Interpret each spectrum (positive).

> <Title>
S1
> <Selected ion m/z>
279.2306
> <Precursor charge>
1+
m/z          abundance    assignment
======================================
81.0698      82           C6H9+ (C12H22O2 lost)
83.0854      46           C6H11+ (C12H20O2 lost)
93.0696      66           C7H9+ (C11H22O2 lost)
95.0852      90           C7H11+ (C11H20O2 lost)
107.0852     65           C8H11+ (C10H20O2 lost)
109.1008     54           C8H13+ (C10H18O2 lost)
121.1008     59           C9H13+ (C9H18O2 lost)
135.1163     69           C10H15+ (C8H16O2 lost)
153.1270     100          C10H17O+ (C8H14O lost)
279.2304     69           C18H31O2+ (precursor)
Result: Composition C18H31O2+; not identified further. Likely class: Fatty Acyls. (p = 1.00). Eluted at 5.6 min.

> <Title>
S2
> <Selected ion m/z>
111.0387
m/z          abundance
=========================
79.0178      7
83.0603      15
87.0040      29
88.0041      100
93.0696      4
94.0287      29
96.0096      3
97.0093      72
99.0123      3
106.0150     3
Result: Formula: undetermined. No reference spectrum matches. Eluted at 4.9 min.

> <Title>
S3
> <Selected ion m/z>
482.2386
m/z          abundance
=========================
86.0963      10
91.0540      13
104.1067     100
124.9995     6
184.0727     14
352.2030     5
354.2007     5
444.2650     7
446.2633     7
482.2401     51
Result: Small ions: 104.1067 C5H14NO+, 91.0540 C7H7+, 86.0963 C5H12N+. Often a marker: 104.1067 (choline); isomers are possible. Formula: undetermined. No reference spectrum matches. Eluted at 5.2 min.

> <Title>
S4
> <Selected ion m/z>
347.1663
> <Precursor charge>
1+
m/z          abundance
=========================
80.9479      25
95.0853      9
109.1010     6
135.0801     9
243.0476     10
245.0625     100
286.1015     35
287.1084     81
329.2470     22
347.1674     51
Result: Small ions: 109.1010 C8H13+, 95.0853 C7H11+. Formula candidates: C20H27O3S+ (70% of fragment height); C14H28NaO8+ (66% of fragment height). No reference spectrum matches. Eluted at 5.6 min.

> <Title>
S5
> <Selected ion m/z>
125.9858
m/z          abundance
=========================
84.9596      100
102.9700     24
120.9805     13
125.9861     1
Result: Likely calcium adduct ion: CaC3H4NO2+. (p = 0.65). Eluted at 5.0 min.

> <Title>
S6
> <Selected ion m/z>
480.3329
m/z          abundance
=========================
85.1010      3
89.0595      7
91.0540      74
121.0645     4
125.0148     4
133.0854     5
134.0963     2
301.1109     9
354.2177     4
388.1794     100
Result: Small ions: 91.0540 C7H7+, 89.0595 C4H9O2+. Often a marker: 91.0540 (benzyl or tropylium); isomers are possible. Formula: undetermined. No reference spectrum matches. Eluted at 5.5 min.

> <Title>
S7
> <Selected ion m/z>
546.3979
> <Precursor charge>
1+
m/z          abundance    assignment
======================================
85.1010      23           C6H13+
89.0595      100
121.0644     37           C8H9O+
133.0855     74
165.0906     30           C10H13O2+
177.1118     19
247.2049     28           C17H27O+
291.2307     41           C19H31O2+
403.2314     22           C20H35O8+ (C9H21N lost)
529.3716     22           C29H53O8+ (NH3 lost)
Result: Tentatively CCCCCCCCCc1ccc(OCCOCCOCCOCCOCCOCCOCCO)cc1 or a related isomer (C29H52O8, [M+NH4]+). Likely class: Benzene and substituted derivatives. (p = 0.52). Eluted at 5.6 min.
Chance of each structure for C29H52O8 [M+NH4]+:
CCCCCCCCCc1ccc(OCCOCCOCCOCCOCCOCCOCCO)cc1, p=0.22
CCCCCCC(C)(C)c1ccc(OCCOCCOCCOCCOCCOCCOCCO)cc1, p=0.18
none of these, p=0.60

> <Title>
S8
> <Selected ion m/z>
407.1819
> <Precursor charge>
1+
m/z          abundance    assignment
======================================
85.0646      1
105.0692     1
112.1186     1
118.9396     1
133.0645     100          C9H9O+
235.1324     9            C14H19O3+ (C9H9NaO2 lost)
294.8185     1
338.0025     1
343.1570     2
407.1809     55           C23H28NaO5+ (precursor)
Result: Best ion formula, uncertain: C23H28NaO5+. Likely class: Benzene and substituted derivatives. (p = 0.76). Eluted at 5.2 min.

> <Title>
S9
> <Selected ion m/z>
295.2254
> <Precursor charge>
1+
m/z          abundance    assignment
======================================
79.0542      17           C6H7+
81.0335      16           C5H5O+
81.0698      24           C6H9+
93.0697      29           C7H9+
95.0489      24           C6H7O+
107.0852     22           C8H11+ (C10H20O3 lost)
133.1008     16           C10H13+ (C8H18O3 lost)
151.1114     37           C10H15O+ (C8H16O2 lost)
161.1321     22           C12H17+ (C6H14O3 lost)
277.2152     100          C18H29O2+ (H2O lost)
Result: Tentatively the lipid FA 18:3;O (C18H30O3, [M+H]+). (p = 0.55). Eluted at 5.4 min.

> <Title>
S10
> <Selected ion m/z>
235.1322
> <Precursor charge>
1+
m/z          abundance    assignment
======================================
81.0700      12           C6H9+ (C8H10O3 lost)
95.0855      7            C7H11+ (C7H8O3 lost)
109.1013     4            C8H13+ (C6H6O3 lost)
121.1012     5            C9H13+ (C5H6O3 lost)
133.0645     100          C9H9O+ (C5H10O2 lost)
133.1004     7            C10H13+ (C4H6O3 lost)
147.1158     5            C11H15+ (C3H4O3 lost)
179.1061     23           C11H15O2+ (C3H4O lost)
193.9296     6
217.1952     20
Result: Ion C14H19O3+, likely [M+H]+ of C14H18O3; structure open. (p = 0.81). Eluted at 5.2 min.

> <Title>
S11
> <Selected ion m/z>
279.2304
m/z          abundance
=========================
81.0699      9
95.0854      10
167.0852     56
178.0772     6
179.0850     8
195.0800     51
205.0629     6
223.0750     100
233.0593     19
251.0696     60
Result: Composition C18H31O2+; not identified further. A better scan would help confirm this. Some main peaks are unassigned, so the spectrum may be mixed. Eluted at 5.1 min.

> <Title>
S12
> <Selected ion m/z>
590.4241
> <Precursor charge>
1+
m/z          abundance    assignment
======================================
85.1011      22           C6H13+
87.0439      14           C4H7O2+
89.0595      100
121.0644     27           C8H9O+
133.0855     73
165.0906     20           C10H13O2+
177.1118     20
247.2048     28           C17H27O+
291.2308     43           C19H31O2+
573.3983     15           C31H57O9+ (NH3 lost)
Result: Tentatively CCCCCCCCCc1ccc(OCCOCCOCCOCCOCCOCCOCCOCCO)cc1 or a related isomer (C31H56O9, [M+NH4]+). Likely class: Phenol ethers. (p = 0.52). Eluted at 5.6 min.
Chance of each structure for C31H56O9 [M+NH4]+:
CCCCCCCCCc1ccc(OCCOCCOCCOCCOCCOCCOCCOCCO)cc1, p=0.30
CCCCCCC(C)(C)c1ccc(OCCOCCOCCOCCOCCOCCOCCOCCO)cc1, p=0.20
none of these, p=0.50

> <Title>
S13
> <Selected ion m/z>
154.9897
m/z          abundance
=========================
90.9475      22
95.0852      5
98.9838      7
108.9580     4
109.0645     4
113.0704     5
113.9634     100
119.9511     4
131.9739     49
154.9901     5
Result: Likely inorganic or metal-containing ion. (p = 0.80). Eluted at 5.4 min.

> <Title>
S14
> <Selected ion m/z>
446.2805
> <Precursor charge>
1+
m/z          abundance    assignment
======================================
91.0541      24           C7H7+
113.0595     15           C6H9O2+
116.1068     7            C6H14NO+
119.0853     10           C9H11+
133.0645     5            C9H9O+
223.1325     5
318.2419     13           C20H32NO2+ (C7H9Cl lost)
354.2473     5
410.3047     42           C27H40NO2+ (HCl lost)
446.2813     100          C27H41ClNO2+ (precursor)
Result: Tentatively Strepthonium A, CC(C)(C)CC(C)(C)c1ccc(OCCOCC[N+](C)(C)Cc2ccccc2)c(Cl)c1 (C27H41ClNO2, [M]+). Likely class: Benzene and substituted derivatives. A better scan would help confirm this. (p = 0.59). Eluted at 5.0 min.
Chance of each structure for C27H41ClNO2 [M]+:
Strepthonium A, CC(C)(C)CC(C)(C)c1ccc(OCCOCC[N+](C)(C)Cc2ccccc2)c(Cl)c1, p=0.59
none of these, p=0.41

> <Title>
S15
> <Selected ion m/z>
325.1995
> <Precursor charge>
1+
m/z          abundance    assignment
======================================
111.0436     5            C6H7O2+
153.0541     8            C8H9O3+ (C10H20O2 lost)
181.0489     6            C9H9O4+ (C9H20O lost)
191.1060     6            C12H15O2+ (C6H14O3 lost)
209.1166     100          C12H17O3+ (C6H12O2 lost)
219.1010     3
237.1114     83           C13H17O4+ (C5H12O lost)
269.1372     18           C14H21O5+ (C4H8 lost)
293.1735     8            C17H25O4+ (CH4O lost)
325.2000     5            C18H29O5+ (precursor)
Result: Ion C18H29O5+, likely [M+H]+ of C18H28O5; structure open. (p = 0.84). Eluted at 4.9 min.

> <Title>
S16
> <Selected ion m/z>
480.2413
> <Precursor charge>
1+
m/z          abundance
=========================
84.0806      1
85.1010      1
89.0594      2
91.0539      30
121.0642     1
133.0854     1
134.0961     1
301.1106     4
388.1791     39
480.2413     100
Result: Formula candidates: C21H38NO11+ (93% of fragment height). Assuming C21H38NO11+: fragment formulas: 388.1791 C14H30NO11+, 301.1106 C10H21O10+, 91.0539 C7H7+. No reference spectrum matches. Eluted at 5.5 min.

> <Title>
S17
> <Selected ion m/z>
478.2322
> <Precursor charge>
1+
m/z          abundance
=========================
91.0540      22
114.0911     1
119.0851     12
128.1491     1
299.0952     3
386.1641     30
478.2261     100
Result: Small ions: 119.0851 C9H11+, 91.0540 C7H7+. Often a marker: 91.0540 (benzyl or tropylium); isomers are possible. Formula: undetermined. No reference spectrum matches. Eluted at 5.4 min.

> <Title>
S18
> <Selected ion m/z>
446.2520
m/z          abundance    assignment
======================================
91.0541      11           C7H7+
113.0594     8            C6H9O2+
119.0853     10           C9H11+
131.0700     4            C6H11O3+
133.0645     100          C9H9O+
135.0800     5            C9H11O+
179.1063     15           C11H15O2+
281.1374     17           C15H21O5+ (C10H15NO lost)
318.2416     4
354.2188     4
Result: Ion C25H36NO6+, likely [M+NH4]+ of C25H32O6; structure open. (p = 0.90). Eluted at 4.9 min.
Chance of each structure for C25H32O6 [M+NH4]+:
Cc1ccc(C2OC3COC(c4ccc(C(C)C)cc4)OC3C(C(O)CO)O2)cc1C, p=0.18
Cc1ccc(C2OCC3OC(c4ccc(C(C)C)cc4)OC(C(O)CO)C3O2)cc1C, p=0.10
Cc1ccc(C2OC(C(O)CO)C3OC(c4ccc(C)c(C)c4)OC(C)C3O2)cc1C, p=0.05
none of these, p=0.67

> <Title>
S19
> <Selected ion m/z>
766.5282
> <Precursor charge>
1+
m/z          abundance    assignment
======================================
85.1010      19           C6H13+
87.0439      27           C4H7O2+
89.0595      100          C4H9O2+
121.0645     17           C8H9O+
131.0700     10           C6H11O3+
133.0855     72           C6H13O3+
147.0801     12           C10H11O+
177.1118     17           C8H17O4+
247.2048     25           C17H27O+
291.2306     31           C19H31O2+
Result: Tentatively CCCCCCCCCc1ccc(OCCOCCOCCOCCOCCOCCOCCOCCOCCOCCOCCOCCO)cc1 or a related isomer (C39H72O13, [M+NH4]+). (p = 0.52). Eluted at 5.5 min.
Chance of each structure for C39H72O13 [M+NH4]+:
CCCCCCCCCc1ccc(OCCOCCOCCOCCOCCOCCOCCOCCOCCOCCOCCOCCO)cc1, p=0.33
CCCCCCC(C)(C)c1ccc(OCCOCCOCCOCCOCCOCCOCCOCCOCCOCCOCCOCCO)cc1, p=0.04
none of these, p=0.63

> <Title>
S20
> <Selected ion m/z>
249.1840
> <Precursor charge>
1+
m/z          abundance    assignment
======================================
133.0645     12           C9H9O+ (C7H16O lost)
137.0593     6            C8H9O2+ (C8H16 lost)
193.1219     58           C12H17O2+ (C4H8 lost)
249.1843     100          C16H25O2+ (precursor)
Result: Tentatively 3',5'-Bis(tert-butyl)-4'-hydroxyacetophenone, CC(=O)c1cc(C(C)(C)C)c(O)c(C(C)(C)C)c1 (C16H24O2, [M+H]+). (p = 0.59). Eluted at 5.2 min.
Chance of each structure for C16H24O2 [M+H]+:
3',5'-Bis(tert-butyl)-4'-hydroxyacetophenone, CC(=O)c1cc(C(C)(C)C)c(O)c(C(C)(C)C)c1, p=0.59
2,5-bis(3-methylbutyl)cyclohexa-2,5-diene-1,4-dione, CC(C)CCC1=CC(=O)C(CCC(C)C)=CC1=O, p=0.05
1-(3,5-dibutyl-4-hydroxyphenyl)ethanone, CCCCc1cc(C(C)=O)cc(CCCC)c1O, p=0.03
none of these, p=0.33

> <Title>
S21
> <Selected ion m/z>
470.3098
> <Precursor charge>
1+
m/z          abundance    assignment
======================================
83.0491      11           C5H7O+
107.0488     10           C7H7O+
163.1114     14           C11H15O+
175.0961     100          C8H15O4+
219.1740     20           C15H23O+
267.1218     30           C14H19O5+
323.1479     56
323.1848     19           C18H27O5+ (C7H17NO2 lost)
341.1588     13           C17H25O7+ (C8H19N lost)
379.2106     33
Result: Ion C25H44NO7+, likely [M+NH4]+ of C25H40O7; structure open. (p = 0.84). Eluted at 5.0 min.
Chance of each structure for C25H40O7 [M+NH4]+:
CCC(=O)OCC(CO)(CO)COC(=O)CCc1cc(C(C)(C)C)c(O)c(C(C)(C)C)c1 (in silico), p=0.20
none of these, p=0.80

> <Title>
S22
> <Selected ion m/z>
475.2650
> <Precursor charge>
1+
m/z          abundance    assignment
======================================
111.0438     3
119.0853     100          C9H11+
120.0887     49
135.0798     4
136.0834     2
387.1514     3
388.1522     11
406.1643     4
458.2202     2
475.2654     50           C25H40NaO7+ (precursor)
Result: Ion C25H40NaO7+, likely [M+Na]+ of C25H40O7; structure open. Another ion of the same compound would help confirm this. (p = 0.78). Eluted at 5.0 min.

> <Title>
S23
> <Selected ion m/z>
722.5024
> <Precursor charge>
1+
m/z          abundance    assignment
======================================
85.1010      20           C6H13+
87.0439      29           C4H7O2+
89.0595      100          C4H9O2+
121.0645     17           C8H9O+
131.0700     10           C6H11O3+
133.0855     74           C6H13O3+
147.0801     11           C10H11O+
177.1116     16           C8H17O4+
247.2050     26           C17H27O+
291.2306     36           C19H31O2+
Result: Tentatively CCCCCCCCCc1ccc(OCCOCCOCCOCCOCCOCCOCCOCCOCCOCCOCCO)cc1 or a related isomer (C37H68O12, [M+NH4]+). Likely class: Phenol ethers. (p = 0.52). Eluted at 5.5 min.
Chance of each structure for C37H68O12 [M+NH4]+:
CCCCCCCCCc1ccc(OCCOCCOCCOCCOCCOCCOCCOCCOCCOCCOCCO)cc1, p=0.37
CCCCCCC(C)(C)c1ccc(OCCOCCOCCOCCOCCOCCOCCOCCOCCOCCOCCO)cc1, p=0.11
CCC(C)CCC(CC)c1ccc(OCCOCCOCCOCCOCCOCCOCCOCCOCCOCCOCCO)cc1, p=0.06
none of these, p=0.46

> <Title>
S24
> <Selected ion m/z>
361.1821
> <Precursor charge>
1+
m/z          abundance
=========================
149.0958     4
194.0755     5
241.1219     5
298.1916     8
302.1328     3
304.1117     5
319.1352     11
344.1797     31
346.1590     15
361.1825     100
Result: Losses from the precursor: C3H6 to 319.1352. Formula candidates: C21H29O3S+ (100% of fragment height). Assuming C21H29O3S+: main product ions: 319.1352 C18H23O3S+, 241.1219 C16H17O2+, 149.0958 C10H13O+. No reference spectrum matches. Eluted at 4.7 min.

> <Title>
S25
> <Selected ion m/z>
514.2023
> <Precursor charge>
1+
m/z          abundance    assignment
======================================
91.0541      36           C7H7+
125.0149     2
335.0714     1
352.2028     1
364.1985     2
386.1646     8
388.1797     2
422.1405     27           C18H25NNaO9+ (C7H8 lost)
478.2220     1
514.2028     100          C25H33NNaO9+ (precursor)
Result: Best ion formula, uncertain: C25H33NNaO9+. Another ion of the same compound would help confirm this. (p = 0.50). Eluted at 5.2 min.

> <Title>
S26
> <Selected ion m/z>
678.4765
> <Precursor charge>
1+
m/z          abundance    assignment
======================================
85.1011      17           C6H13+
87.0439      20           C4H7O2+
89.0595      100          C4H9O2+
121.0644     19           C8H9O+
133.0855     70           C6H13O3+
147.0801     11           C10H11O+
165.0905     12           C10H13O2+
177.1117     18           C8H17O4+
247.2051     24           C17H27O+
291.2308     33           C19H31O2+
Result: Tentatively CCCCCCCCCc1ccc(OCCOCCOCCOCCOCCOCCOCCOCCOCCOCCO)cc1 or a related isomer (C35H64O11, [M+NH4]+). Likely class: Phenol ethers. (p = 0.52). Eluted at 5.6 min.
Chance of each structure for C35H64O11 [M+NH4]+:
CCCCCCCCCc1ccc(OCCOCCOCCOCCOCCOCCOCCOCCOCCOCCO)cc1, p=0.18
CCCCCCC(C)(C)c1ccc(OCCOCCOCCOCCOCCOCCOCCOCCOCCOCCO)cc1, p=0.14
CC(C)CC(C)CC(C)c1ccc(OCCOCCOCCOCCOCCOCCOCCOCCOCCOCCO)cc1, p=0.06
none of these, p=0.62

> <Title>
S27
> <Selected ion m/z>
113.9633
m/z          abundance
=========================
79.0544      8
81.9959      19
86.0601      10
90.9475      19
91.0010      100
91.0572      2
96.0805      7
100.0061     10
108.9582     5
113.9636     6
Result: Formula: undetermined. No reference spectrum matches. Eluted at 5.0 min.

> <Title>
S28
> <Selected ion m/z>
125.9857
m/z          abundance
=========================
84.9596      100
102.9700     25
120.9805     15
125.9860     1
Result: Likely calcium adduct ion: CaC3H4NO2+. (p = 0.65). Eluted at 5.4 min.

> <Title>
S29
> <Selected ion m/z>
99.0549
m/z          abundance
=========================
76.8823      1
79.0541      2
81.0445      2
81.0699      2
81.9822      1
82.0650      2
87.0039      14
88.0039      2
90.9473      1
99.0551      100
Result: Ion C4H7N2O+, likely [M+H]+ of C4H6N2O; structure open. Eluted at 4.8 min.

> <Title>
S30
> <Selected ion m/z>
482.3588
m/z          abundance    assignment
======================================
86.0963      10           C5H12N+
91.0540      11           C7H7+
104.1067     100          C5H14NO+
124.9995     5            C2H6O4P+
184.0729     13           C5H15NO4P+
352.2029     4
354.2005     4
444.2652     5
446.2634     5
482.3564     21           C24H53NO6P+ (precursor)
Result: Probably LPC O-16:0, C24H52NO6P, as [M+H]+. (p = 0.82). Eluted at 5.2 min.

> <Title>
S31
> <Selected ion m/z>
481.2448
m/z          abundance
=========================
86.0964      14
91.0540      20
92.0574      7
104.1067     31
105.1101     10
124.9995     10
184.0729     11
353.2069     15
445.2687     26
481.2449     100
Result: Losses from the precursor: HCl to 445.2687. Small ions: 104.1067 C5H14NO+, 91.0540 C7H7+, 86.0964 C5H12N+. Often a marker: 104.1067 (choline), 91.0540 (benzyl or tropylium); isomers are possible. Formula: undetermined. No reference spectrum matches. Eluted at 5.2 min.

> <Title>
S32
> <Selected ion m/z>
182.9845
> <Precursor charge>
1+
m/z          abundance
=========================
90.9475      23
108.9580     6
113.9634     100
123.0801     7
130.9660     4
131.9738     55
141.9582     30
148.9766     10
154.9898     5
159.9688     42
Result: Likely inorganic or metal-containing ion. (p = 0.80). Eluted at 5.4 min.

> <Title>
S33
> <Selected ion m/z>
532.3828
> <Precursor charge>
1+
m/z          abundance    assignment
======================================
89.0596      100
121.0645     38           C8H9O+
133.0856     71
165.0906     28           C10H13O2+
177.1119     22
209.1167     16           C12H17O3+
233.1895     32           C16H25O+ from *CCOc1ccc(C(C)(C)CC(C)(C)C)cc1
277.2154     46           C18H29O2+ from *CCOCCOc1ccc(C(C)(C)CC(C)(C)C)cc1
403.2324     36           C20H35O8+ from *c1ccc(OCCOCCOCCOCCOCCOCCOCCO)cc1
515.3572     35           C28H51O8+ (NH3 lost)
Result: [M+NH4]+ of C28H50O8, probably CC(C)(C)CC(C)(C)c1ccc(OCCOCCOCCOCCOCCOCCOCCO)cc1. Likely class: Benzene and substituted derivatives. (p = 0.78). Eluted at 5.3 min.
Chance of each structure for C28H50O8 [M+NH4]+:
CC(C)(C)CC(C)(C)c1ccc(OCCOCCOCCOCCOCCOCCOCCO)cc1, p=0.78
none of these, p=0.22

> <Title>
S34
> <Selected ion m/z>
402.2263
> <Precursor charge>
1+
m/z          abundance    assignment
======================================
88.0215      2
116.0527     10
117.0558     2
133.0645     100          C9H9O+
251.1275     14           C14H19O4+ (C9H13NO lost)
262.0073     8
263.0104     10
332.0143     6
360.0508     7
361.0534     45
Result: Ion C23H32NO5+, likely [M+NH4]+ of C23H28O5; structure open. Likely class: Benzene and substituted derivatives. A better scan would help confirm this. (p = 0.93). Eluted at 5.1 min.
Chance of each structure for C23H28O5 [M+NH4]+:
C=C(C)C(=O)OCCOc1ccc(C(C)(C)c2ccc(OCCO)cc2)cc1 (in silico), p=0.18
none of these, p=0.82

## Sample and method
Species: Homo sapiens
Mass spectrometer: Q Exactive
Study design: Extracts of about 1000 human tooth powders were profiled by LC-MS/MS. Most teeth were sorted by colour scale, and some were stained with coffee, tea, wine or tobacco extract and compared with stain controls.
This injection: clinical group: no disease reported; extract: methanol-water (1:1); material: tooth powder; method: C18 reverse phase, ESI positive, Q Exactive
Study: phase2 1000 teeth
Keywords: Teeth, Stains
